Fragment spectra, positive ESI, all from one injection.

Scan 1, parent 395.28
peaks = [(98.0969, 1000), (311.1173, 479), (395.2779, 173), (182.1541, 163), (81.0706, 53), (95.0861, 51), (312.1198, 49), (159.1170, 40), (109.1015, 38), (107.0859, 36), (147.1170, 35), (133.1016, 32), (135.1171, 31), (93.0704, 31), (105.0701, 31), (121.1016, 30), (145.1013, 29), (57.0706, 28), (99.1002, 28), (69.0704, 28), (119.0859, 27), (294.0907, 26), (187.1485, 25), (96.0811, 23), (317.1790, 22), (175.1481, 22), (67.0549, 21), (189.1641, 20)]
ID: By mass alone: 98.0969 C6H12N+, 95.0861 C7H11+, 81.0706 C6H9+. No formula scored well. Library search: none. Retention 5.7 min.

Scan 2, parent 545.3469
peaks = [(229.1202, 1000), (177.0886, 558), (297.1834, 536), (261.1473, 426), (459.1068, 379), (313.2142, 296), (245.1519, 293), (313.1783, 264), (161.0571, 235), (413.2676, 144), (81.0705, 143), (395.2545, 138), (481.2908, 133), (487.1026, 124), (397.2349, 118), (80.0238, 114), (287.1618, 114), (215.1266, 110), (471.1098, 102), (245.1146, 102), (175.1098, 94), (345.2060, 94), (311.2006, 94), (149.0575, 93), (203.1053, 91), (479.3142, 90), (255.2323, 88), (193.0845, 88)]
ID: By mass alone: 81.0705 C6H9+. No formula scored well. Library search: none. Retention 5.7 min.

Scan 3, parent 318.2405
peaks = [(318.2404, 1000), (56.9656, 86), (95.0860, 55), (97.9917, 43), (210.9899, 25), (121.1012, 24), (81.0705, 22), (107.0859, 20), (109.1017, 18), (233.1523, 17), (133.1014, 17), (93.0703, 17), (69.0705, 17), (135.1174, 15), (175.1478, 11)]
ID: By mass alone: 109.1017 C8H13+, 107.0859 C8H11+, 95.0860 C7H11+, 93.0703 C7H9+, 81.0705 C6H9+, 69.0705 C5H9+. No formula scored well. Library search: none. Retention 5.7 min.

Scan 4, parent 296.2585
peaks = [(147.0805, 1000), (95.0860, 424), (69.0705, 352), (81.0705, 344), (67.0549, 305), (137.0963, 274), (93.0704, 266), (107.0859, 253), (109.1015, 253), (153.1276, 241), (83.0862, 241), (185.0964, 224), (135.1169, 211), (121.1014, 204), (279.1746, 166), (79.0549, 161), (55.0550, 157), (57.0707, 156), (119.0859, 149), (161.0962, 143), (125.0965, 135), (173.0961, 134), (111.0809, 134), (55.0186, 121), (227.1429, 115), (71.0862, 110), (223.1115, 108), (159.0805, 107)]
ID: By mass alone: 153.1276 C10H17O+, 137.0963 C9H13O+, 125.0965 C8H13O+, 111.0809 C7H11O+, 109.1015 C8H13+, 107.0859 C8H11+, 95.0860 C7H11+, 93.0704 C7H9+, 83.0862 C6H11+, 81.0705 C6H9+, 79.0549 C6H7+, 71.0862 C5H11+, 69.0705 C5H9+, 67.0549 C5H7+, 55.0550 C4H7+, 55.0186 C3H3O+. No formula scored well. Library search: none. Retention 5.8 min.

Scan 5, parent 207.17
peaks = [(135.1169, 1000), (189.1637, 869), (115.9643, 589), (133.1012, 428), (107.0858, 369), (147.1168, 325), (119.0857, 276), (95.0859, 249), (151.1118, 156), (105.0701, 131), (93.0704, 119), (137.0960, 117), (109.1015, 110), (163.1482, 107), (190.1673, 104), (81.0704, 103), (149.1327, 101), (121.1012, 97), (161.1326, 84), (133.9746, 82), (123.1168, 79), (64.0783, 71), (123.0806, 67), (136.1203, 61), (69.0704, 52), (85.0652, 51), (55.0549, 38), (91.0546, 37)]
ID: No formula scored well. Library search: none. Retention 5.8 min.

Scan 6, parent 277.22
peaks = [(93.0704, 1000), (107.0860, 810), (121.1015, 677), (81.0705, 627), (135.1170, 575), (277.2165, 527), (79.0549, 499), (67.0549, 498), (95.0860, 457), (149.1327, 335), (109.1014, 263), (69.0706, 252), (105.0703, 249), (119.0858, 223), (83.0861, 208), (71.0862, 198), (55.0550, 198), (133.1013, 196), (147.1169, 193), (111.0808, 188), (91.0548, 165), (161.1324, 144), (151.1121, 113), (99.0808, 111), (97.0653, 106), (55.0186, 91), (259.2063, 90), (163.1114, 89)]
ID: By mass alone: 71.0862 C5H11+, 69.0706 C5H9+, 67.0549 C5H7+. No formula scored well. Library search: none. Retention 5.8 min.

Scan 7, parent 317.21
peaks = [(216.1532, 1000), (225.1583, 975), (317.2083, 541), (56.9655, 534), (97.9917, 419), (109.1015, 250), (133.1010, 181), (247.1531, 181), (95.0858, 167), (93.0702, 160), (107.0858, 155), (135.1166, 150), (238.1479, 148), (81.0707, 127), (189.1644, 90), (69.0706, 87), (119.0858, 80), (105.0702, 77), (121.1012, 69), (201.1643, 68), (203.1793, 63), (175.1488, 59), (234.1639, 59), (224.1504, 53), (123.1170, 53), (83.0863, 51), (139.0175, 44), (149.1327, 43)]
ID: By mass alone: 119.0858 C9H11+, 109.1015 C8H13+, 107.0858 C8H11+, 105.0702 C8H9+, 95.0858 C7H11+, 93.0702 C7H9+, 83.0863 C6H11+, 81.0707 C6H9+, 69.0706 C5H9+. No formula scored well. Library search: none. Retention 5.8 min.

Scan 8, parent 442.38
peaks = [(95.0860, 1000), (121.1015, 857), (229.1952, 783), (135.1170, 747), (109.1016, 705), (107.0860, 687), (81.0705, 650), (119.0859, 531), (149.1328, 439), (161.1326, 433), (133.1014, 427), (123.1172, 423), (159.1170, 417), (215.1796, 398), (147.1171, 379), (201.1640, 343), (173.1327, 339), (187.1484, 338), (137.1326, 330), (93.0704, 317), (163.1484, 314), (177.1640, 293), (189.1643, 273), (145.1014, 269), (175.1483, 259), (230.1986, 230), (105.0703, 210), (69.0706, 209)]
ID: By mass alone: 173.1327 C13H17+, 163.1484 C12H19+, 161.1326 C12H17+, 159.1170 C12H15+, 149.1328 C11H17+, 147.1171 C11H15+, 145.1014 C11H13+, 137.1326 C10H17+, 119.0859 C9H11+, 109.1016 C8H13+, 107.0860 C8H11+, 105.0703 C8H9+, 95.0860 C7H11+, 93.0704 C7H9+, 81.0705 C6H9+, 69.0706 C5H9+. No formula scored well. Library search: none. Retention 5.8 min.

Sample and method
Organism or sample type: Euphorbiaceae
Mass spectrometer: Q-Exactive Plus
Preparation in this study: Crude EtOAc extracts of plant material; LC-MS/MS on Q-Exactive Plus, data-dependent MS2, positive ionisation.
Extract: ethyl acetate
Material: plant crude extract
Setting: New Caledonia
Method: Q-Exactive Plus, ddMS2, positive mode
Dataset: New Caledonian Euphorbiaceae part2
